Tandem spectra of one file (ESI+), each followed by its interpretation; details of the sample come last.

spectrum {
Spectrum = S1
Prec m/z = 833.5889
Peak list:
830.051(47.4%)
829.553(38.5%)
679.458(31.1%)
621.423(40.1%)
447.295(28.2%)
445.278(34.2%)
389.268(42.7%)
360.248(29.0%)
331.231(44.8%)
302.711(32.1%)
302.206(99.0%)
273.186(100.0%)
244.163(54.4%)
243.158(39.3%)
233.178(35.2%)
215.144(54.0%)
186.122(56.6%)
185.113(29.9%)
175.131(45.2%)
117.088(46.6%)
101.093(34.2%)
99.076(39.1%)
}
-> A weak lead: PC 40:7, C48H82NO8P, [M+H]+. The selected precursor is its M+1 isotope peak. Retention 6.5 min.

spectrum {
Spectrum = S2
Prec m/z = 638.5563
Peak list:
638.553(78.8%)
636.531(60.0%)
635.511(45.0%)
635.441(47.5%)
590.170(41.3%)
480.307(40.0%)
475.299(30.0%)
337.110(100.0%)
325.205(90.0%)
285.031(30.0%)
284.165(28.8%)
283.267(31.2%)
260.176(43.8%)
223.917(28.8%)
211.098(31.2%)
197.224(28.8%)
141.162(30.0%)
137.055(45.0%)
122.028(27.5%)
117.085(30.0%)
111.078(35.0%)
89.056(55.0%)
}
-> Best ion formula, uncertain: C35H76NO8+. This ion alone may not settle the call. Much of the strong signal is not assigned to this ion. Retention 6.6 min.

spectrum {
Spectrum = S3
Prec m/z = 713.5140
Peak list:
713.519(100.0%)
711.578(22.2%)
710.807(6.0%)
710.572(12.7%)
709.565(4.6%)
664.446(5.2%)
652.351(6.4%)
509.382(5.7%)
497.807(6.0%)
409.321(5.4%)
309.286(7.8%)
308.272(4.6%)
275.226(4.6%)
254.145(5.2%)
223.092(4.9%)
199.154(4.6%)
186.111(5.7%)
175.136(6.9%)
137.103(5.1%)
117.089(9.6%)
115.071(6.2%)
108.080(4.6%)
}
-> Best ion formula, uncertain: C38H74NaO10+. This ion alone may not settle the call. Retention 6.5 min.

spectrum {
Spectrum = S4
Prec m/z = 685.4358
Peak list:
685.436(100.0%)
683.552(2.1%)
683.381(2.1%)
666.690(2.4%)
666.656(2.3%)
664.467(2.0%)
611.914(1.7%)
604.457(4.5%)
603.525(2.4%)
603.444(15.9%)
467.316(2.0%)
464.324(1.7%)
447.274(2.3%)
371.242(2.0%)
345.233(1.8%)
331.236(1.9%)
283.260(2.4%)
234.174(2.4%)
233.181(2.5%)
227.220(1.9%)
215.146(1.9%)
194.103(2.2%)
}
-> Composition C42H63NaO4P+; not identified further. This ion alone may not settle the call. Retention 6.4 min.

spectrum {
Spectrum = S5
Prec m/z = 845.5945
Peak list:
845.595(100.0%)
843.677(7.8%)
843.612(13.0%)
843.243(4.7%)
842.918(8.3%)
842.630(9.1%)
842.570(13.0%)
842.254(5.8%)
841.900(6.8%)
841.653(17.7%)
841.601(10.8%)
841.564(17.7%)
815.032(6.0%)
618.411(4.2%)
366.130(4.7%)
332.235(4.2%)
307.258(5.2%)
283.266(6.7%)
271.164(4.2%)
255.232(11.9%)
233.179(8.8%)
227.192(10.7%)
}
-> Best ion formula, uncertain: C44H86NaO13+. This scan alone may not settle the call. Retention 6.4 min.

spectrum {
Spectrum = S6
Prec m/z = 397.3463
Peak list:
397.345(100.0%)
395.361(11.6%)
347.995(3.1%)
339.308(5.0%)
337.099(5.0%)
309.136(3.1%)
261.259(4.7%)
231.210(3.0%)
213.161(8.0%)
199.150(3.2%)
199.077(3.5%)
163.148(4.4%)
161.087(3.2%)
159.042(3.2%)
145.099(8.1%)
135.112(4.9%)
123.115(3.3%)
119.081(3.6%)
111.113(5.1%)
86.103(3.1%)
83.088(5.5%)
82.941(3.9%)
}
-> Best ion formula, uncertain: C28H45O+. Retention 6.8 min.

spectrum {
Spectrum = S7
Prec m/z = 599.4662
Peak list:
597.468(8.1%)
578.509(3.3%)
516.411(3.7%)
413.370(6.5%)
412.366(33.3%)
411.364(100.0%) = C29H47O+
365.136(7.7%)
317.175(7.5%) = C19H25O4+
197.015(3.1%)
179.004(4.0%)
}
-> Ion C38H63O5+, likely [M+H]+ of C38H62O5; structure open. This scan alone may not settle the call. Retention 6.6 min.
Candidates for C38H62O5 [M+H]+, with the chance of each: CCC(CCC(C)C1CCC2C3C(=O)C=C4CC(OC(=O)CCCCCCCC(=O)O)CCC4(C)C3CCC12C)C(C)C (in silico): 13%; something else: 87%

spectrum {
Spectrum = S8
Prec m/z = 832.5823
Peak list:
830.562(53.9%)
830.051(85.2%)
829.556(100.0%)
795.543(29.7%)
737.500(40.1%)
679.457(56.5%)
621.417(68.8%)
563.376(46.1%)
505.344(31.4%) = C30H50O4P+
447.293(77.7%)
389.254(39.5%)
331.231(57.8%)
302.211(71.5%) = C19H28NO2+
273.188(88.1%)
244.166(60.7%)
233.173(30.6%) = C12H25O4+
215.144(39.5%) = C15H19O+
186.123(73.7%)
175.130(46.3%) = C9H19O3+
157.121(30.8%) = C9H17O2+
157.100(32.7%) = C12H13+
117.089(60.5%) = C6H13O2+
}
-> Best ion formula, uncertain: C48H83NO8P+. This scan alone may not settle the call. Retention 6.5 min.

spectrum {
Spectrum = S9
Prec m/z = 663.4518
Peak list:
663.453(100.0%) = C42H64O4P+ precursor
661.455(9.1%)
661.359(29.2%)
608.396(40.0%)
607.387(72.2%) = C38H56O4P+
581.459(13.4%)
552.337(23.8%)
551.330(46.8%) = C34H48O4P+
496.269(17.9%)
495.267(48.5%) = C30H40O4P+
407.310(9.1%)
383.140(13.9%) = C22H24O4P+
327.086(7.4%)
291.215(7.4%)
233.177(12.2%)
195.148(8.3%)
175.131(34.8%)
166.127(8.6%)
137.104(11.3%)
117.088(42.4%)
115.074(13.2%)
108.083(24.3%)
}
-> [M+H]+ of C42H63O4P; a weak lead is Tris(2,4-di-tert-butylphenyl)phosphate, CC(C)(C)c1ccc(OP(=O)(Oc2ccc(C(C)(C)C)cc2C(C)(C)C)Oc2ccc(C(C)(C)C)cc2C(C)(C)C)c(C(C)(C)C)c1 or something close to it. Retention 6.4 min.
Candidates for C42H63O4P [M+H]+, with the chance of each: Tris(2,4-di-tert-butylphenyl)phosphate, CC(C)(C)c1ccc(OP(=O)(Oc2ccc(C(C)(C)C)cc2C(C)(C)C)Oc2ccc(C(C)(C)C)cc2C(C)(C)C)c(C(C)(C)C)c1: 45%; tris(2,6-ditert-butylphenyl) phosphate, CC(C)(C)c1cccc(C(C)(C)C)c1OP(=O)(Oc1c(C(C)(C)C)cccc1C(C)(C)C)Oc1c(C(C)(C)C)cccc1C(C)(C)C: 6%; CC(C)(C)c1cc(OP(=O)(Oc2ccc(C(C)(C)C)cc2C(C)(C)C)Oc2ccc(C(C)(C)C)cc2C(C)(C)C)cc(C(C)(C)C)c1: 3%; something else: 46%

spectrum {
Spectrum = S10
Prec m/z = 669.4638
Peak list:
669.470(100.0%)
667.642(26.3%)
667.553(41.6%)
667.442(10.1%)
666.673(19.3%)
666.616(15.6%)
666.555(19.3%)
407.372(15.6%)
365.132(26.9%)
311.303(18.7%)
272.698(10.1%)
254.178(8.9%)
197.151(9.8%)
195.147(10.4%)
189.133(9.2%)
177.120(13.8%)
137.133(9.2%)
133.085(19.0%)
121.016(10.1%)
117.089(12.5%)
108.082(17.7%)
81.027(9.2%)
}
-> By mass alone: 137.133 C10H17+, 108.082 C7H10N+. Retention 6.6 min.

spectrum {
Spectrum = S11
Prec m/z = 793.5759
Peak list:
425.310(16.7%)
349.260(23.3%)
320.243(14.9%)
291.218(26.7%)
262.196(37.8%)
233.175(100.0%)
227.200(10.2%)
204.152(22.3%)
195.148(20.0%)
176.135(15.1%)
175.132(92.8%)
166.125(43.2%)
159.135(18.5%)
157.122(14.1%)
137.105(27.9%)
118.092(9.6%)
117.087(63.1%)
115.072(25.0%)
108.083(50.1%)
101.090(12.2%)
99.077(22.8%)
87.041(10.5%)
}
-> Best ion formula, uncertain: C46H82O8P+. This ion alone may not settle the call. Retention 6.4 min.

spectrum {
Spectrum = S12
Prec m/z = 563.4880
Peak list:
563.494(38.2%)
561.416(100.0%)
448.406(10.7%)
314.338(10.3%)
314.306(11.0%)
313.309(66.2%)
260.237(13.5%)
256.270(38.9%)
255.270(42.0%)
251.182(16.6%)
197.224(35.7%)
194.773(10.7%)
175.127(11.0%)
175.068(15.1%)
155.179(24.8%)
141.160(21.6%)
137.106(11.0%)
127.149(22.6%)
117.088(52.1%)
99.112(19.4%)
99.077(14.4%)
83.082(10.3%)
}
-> Composition C32H67O7+; not identified further. This scan alone may not settle the call. Much of the strong signal is not assigned to this ion. Retention 6.4 min.

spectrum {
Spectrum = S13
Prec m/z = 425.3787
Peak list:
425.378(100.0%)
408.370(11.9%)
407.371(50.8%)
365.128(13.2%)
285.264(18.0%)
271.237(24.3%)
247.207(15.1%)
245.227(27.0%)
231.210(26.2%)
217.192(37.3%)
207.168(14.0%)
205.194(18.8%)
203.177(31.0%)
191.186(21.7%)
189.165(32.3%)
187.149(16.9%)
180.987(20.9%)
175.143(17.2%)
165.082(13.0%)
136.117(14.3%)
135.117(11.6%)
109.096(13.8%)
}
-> Composition C30H49O+; not identified further. Retention 6.5 min.

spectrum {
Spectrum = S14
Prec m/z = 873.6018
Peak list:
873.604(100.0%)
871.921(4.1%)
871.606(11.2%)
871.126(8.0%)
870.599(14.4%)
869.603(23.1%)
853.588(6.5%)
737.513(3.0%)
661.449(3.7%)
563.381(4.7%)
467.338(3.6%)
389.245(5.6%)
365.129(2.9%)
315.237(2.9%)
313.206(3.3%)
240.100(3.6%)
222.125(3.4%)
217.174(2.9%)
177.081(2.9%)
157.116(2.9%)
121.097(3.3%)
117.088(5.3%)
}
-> Mass differences fit HF to 853.588. Retention 6.7 min.

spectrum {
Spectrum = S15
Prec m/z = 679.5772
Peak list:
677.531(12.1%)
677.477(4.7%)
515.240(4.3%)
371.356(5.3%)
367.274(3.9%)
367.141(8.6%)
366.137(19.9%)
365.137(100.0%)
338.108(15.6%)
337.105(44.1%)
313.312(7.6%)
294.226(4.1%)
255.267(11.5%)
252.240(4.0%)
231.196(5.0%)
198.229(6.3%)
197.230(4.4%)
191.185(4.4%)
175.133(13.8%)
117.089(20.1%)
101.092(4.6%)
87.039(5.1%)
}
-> Best ion formula, uncertain: C38H79O9+. Retention 6.8 min.

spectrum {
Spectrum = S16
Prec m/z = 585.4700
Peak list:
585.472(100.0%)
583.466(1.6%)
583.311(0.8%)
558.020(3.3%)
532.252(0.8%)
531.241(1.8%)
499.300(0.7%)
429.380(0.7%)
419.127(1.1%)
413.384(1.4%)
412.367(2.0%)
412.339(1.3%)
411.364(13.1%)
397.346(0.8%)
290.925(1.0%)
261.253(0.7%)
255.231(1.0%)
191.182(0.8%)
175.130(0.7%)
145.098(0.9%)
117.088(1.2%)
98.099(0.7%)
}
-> Composition C32H66NaO7+; not identified further. This ion alone may not settle the call. Retention 6.4 min.

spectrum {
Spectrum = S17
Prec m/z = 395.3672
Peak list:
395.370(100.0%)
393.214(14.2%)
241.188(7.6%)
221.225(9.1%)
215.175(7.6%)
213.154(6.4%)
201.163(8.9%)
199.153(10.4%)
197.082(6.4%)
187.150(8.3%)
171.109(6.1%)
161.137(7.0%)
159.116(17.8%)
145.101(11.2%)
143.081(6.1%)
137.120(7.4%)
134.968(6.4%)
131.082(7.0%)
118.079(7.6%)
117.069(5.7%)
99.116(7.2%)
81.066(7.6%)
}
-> Best ion formula, uncertain: C29H47+. This scan alone may not settle the call. Retention 6.7 min.

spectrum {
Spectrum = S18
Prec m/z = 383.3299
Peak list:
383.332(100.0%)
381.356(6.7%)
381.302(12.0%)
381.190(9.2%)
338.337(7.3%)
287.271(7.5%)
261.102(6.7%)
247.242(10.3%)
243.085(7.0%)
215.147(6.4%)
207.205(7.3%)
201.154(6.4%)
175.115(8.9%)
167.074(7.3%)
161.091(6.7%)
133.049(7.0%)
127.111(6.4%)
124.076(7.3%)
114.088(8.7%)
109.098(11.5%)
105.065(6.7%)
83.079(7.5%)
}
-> Best ion formula, uncertain: C27H43O+. This scan alone may not settle the call. Retention 6.6 min.

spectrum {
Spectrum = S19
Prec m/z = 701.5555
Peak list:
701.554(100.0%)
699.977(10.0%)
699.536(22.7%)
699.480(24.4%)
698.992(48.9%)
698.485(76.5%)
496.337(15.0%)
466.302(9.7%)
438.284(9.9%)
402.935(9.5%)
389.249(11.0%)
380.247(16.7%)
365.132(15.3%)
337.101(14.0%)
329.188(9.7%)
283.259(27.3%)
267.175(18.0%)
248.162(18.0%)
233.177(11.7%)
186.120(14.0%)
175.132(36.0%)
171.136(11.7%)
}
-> Best ion formula, uncertain: C38H78NaO9+. This ion alone may not settle the call. Retention 6.8 min.

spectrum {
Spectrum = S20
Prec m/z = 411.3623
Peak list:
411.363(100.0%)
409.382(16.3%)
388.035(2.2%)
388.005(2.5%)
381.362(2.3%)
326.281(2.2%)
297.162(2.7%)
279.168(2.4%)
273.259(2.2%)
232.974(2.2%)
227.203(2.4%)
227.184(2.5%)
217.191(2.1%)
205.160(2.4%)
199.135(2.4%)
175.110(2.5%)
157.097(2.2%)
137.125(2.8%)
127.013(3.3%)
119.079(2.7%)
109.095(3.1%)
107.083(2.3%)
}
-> Best ion formula, uncertain: C29H47O+. This scan alone may not settle the call. Retention 6.6 min.

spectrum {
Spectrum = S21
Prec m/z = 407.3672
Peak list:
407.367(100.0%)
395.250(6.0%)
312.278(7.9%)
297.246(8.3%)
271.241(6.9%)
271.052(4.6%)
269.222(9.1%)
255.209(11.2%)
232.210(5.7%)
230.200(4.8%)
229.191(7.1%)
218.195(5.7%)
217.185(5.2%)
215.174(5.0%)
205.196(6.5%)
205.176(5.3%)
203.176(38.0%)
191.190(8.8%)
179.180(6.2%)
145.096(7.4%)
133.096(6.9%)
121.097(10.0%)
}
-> Composition C30H47+; not identified further. This scan alone may not settle the call. Retention 6.4 min.

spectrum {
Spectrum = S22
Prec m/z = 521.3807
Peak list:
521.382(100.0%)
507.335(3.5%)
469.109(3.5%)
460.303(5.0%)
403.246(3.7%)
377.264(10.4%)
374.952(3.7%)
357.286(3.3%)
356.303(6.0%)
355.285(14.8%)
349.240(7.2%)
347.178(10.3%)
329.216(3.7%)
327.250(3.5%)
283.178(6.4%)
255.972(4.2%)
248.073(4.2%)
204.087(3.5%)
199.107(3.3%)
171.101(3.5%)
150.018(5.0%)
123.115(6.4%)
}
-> Best ion formula, uncertain: C29H54NaO6+. This scan alone may not settle the call. Retention 6.6 min.

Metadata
Organism: Homo sapiens
MS platform: maXis
Study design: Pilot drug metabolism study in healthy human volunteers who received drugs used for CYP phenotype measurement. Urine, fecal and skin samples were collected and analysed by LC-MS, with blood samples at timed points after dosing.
Sample metadata: clinical group: healthy; material: skin
Data set: DrugMetabolism
MassIVE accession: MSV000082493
